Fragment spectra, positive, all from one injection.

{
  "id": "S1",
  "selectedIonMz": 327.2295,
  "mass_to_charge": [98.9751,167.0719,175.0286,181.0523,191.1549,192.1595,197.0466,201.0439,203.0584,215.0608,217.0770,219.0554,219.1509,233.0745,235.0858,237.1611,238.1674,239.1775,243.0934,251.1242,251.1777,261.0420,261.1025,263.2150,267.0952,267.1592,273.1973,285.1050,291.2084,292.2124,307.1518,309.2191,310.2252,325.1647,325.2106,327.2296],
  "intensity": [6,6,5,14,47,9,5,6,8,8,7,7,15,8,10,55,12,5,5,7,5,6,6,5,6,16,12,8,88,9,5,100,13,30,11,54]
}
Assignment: Main product ions: 309.2191 C17H29N2O3+, 291.2084 C17H27N2O2+, 237.1611 C13H21N2O2+, 191.1549 C12H19N2+. C17H31N2O4+; most likely C17H30N2O4 as [M+H]+. No structure assigned. Estimated probability 0.86. RT 3.1 min.

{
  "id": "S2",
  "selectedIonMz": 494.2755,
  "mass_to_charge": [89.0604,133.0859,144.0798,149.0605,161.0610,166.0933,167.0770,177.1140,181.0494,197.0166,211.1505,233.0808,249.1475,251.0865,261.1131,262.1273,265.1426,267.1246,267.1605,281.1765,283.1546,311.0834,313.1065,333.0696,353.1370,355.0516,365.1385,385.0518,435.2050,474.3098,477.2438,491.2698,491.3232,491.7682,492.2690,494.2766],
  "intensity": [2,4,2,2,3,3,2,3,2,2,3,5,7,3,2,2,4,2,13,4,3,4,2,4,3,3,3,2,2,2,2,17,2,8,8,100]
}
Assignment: Mass differences fit C3H9N to 435.2050. Small ions: 89.0604 C4H9O2+. RT 3.9 min.

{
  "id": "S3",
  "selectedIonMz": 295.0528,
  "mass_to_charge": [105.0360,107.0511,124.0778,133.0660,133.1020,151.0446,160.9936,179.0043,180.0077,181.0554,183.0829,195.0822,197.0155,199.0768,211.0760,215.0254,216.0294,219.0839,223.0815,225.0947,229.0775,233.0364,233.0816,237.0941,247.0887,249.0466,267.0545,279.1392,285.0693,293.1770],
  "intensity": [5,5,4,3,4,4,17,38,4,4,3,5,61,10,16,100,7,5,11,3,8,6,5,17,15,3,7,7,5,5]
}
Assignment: Reads as metal adduct ion. Estimated probability 0.59. RT 3.7 min.

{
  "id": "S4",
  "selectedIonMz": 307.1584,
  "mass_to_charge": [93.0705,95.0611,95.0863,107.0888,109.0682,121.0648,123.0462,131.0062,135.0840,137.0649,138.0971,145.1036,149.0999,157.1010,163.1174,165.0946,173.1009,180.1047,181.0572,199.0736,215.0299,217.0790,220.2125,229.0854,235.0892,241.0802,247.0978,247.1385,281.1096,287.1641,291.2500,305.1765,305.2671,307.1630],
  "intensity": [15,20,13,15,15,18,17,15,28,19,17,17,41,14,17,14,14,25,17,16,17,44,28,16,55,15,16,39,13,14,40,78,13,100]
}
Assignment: Mass differences fit C2H4O2 to 247.1385, C6H10O5 to 145.1036. Small ions: 95.0863 C7H11+, 95.0611 C5H7N2+, 93.0705 C7H9+. RT 5.0 min.

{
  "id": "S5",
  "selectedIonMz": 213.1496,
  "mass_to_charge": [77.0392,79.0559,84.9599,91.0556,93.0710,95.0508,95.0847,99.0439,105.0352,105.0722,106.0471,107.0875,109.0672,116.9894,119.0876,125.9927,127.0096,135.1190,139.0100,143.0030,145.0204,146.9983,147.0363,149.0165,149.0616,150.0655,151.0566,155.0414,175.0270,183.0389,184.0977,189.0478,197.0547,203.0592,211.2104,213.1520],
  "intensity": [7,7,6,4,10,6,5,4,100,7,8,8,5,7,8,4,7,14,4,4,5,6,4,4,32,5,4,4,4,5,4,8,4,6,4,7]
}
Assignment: Peaks explained: 107.0875 C8H11+, 105.0352 C7H5O+, 95.0508 C6H7O+, 93.0710 C7H9+, 79.0559 C6H7+, 77.0392 C6H5+. Best ion formula, uncertain: C12H21O3+. Estimated probability 0.81. RT 4.4 min.

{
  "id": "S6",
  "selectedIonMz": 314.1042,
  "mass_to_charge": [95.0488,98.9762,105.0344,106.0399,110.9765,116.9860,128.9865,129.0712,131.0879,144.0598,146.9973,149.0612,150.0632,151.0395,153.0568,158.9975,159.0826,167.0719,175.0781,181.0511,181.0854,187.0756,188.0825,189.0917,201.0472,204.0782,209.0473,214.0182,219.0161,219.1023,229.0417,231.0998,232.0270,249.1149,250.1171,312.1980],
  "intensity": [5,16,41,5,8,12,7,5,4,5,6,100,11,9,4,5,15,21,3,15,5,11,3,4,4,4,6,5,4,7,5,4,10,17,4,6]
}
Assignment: Formula candidates: C14H20NO5S+ (score 0.10, explains 87%). RT 3.3 min.

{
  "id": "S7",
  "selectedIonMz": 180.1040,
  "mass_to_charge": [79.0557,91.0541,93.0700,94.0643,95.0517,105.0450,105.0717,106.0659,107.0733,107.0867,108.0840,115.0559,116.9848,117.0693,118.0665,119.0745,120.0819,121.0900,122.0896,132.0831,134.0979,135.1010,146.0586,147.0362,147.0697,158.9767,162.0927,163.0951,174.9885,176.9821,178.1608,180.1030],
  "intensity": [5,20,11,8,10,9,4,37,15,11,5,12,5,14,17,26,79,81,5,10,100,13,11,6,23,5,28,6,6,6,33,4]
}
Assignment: C10H14NO2+; most likely C10H13NO2 as [M+H]+. No structure assigned. Estimated probability 0.90. RT 3.7 min.

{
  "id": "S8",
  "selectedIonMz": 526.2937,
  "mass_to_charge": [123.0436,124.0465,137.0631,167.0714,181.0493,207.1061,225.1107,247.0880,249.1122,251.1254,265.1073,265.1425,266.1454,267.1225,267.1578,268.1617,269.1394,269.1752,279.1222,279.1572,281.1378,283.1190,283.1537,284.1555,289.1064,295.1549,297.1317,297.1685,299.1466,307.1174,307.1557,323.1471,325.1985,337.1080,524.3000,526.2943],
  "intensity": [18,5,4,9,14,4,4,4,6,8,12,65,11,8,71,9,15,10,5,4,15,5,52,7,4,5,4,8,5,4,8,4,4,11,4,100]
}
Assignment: Formula candidates: C27H45NO7P+ (score 0.23, explains 100%). RT 3.2 min.

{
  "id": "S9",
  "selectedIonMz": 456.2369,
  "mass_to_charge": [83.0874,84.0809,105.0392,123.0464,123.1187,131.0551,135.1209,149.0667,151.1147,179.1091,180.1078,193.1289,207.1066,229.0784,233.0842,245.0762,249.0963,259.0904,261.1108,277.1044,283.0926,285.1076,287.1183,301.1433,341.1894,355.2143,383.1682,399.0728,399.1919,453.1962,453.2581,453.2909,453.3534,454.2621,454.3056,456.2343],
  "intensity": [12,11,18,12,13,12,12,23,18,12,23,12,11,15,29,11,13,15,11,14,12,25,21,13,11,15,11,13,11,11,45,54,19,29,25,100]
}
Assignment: Small ions: 123.1187 C9H15+, 84.0809 C5H10N+, 83.0874 C6H11+. RT 4.9 min.

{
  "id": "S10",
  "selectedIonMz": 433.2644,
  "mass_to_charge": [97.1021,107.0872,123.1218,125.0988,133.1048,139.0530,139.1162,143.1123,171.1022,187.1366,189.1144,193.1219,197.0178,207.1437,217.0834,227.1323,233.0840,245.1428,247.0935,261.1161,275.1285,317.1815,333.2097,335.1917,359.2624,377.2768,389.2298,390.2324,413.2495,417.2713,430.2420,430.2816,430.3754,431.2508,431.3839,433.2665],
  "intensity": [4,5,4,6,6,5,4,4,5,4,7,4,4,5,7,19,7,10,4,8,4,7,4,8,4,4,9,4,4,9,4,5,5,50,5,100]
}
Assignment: Small ions: 107.0872 C8H11+, 97.1021 C7H13+. RT 5.3 min.

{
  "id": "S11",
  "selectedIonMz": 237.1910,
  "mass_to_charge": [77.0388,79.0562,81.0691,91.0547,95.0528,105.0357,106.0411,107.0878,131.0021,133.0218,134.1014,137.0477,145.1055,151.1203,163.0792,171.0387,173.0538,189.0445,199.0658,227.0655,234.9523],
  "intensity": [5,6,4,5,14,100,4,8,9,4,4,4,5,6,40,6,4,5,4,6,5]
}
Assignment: No annotation. RT 5.3 min.

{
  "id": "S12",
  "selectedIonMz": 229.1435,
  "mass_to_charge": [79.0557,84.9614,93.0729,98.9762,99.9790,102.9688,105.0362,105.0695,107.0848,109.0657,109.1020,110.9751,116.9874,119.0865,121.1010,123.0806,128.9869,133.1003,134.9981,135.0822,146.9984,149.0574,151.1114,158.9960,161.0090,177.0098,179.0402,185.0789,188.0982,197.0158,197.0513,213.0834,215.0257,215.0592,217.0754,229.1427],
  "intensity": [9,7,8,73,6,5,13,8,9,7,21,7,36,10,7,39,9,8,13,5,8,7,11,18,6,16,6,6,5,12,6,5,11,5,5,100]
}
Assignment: Ion formula C12H21O4+; adduct and structure open. This scan alone may not settle the call. Much of the strong signal is not assigned to this ion. RT 3.6 min.

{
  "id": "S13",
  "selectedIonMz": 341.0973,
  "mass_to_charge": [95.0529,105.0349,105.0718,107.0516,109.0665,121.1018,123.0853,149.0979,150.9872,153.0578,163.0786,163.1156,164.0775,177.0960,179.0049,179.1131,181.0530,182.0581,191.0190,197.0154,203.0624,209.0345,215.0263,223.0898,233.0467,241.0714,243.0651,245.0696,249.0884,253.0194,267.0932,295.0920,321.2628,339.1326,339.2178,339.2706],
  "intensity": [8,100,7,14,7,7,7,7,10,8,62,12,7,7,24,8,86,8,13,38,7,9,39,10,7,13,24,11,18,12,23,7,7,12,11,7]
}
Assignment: Small ions: 121.1018 C9H13+, 109.0665 C7H9O+. RT 4.6 min.

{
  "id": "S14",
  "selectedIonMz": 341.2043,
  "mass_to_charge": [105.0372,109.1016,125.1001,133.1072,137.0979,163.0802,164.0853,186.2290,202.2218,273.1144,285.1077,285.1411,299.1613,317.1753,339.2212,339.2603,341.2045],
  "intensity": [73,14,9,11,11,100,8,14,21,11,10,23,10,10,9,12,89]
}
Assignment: Mass differences fit C4H8 to 285.1411. Small ions: 137.0979 C9H13O+. RT 5.9 min.

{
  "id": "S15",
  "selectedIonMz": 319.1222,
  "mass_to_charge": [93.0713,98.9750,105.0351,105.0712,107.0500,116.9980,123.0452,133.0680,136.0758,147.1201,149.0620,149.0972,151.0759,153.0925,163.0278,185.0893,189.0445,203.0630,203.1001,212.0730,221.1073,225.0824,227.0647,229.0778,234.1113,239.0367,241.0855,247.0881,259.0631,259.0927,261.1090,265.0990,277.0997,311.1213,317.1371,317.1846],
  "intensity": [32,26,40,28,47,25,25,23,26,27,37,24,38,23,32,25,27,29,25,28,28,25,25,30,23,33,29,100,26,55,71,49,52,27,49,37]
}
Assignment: Formula candidates: C15H19N4O2S+ (score 0.28, explains 90%). Small ions: 93.0713 C7H9+. RT 4.0 min.

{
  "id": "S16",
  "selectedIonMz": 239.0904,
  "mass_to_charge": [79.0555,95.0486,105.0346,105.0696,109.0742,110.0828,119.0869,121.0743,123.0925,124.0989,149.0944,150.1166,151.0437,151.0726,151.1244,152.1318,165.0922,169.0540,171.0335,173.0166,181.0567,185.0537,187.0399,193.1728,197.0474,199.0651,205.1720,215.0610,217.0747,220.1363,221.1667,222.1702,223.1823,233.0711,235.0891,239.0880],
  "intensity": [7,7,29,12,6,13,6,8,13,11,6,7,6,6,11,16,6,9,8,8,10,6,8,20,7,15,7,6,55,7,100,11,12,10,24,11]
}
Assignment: Best ion formula, uncertain: C8H19N2O2S2+. This scan alone may not settle the call. Much of the strong signal is not assigned to this ion. RT 3.0 min.

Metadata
Sample origin: Homo sapiens
MS platform: impact
Sample: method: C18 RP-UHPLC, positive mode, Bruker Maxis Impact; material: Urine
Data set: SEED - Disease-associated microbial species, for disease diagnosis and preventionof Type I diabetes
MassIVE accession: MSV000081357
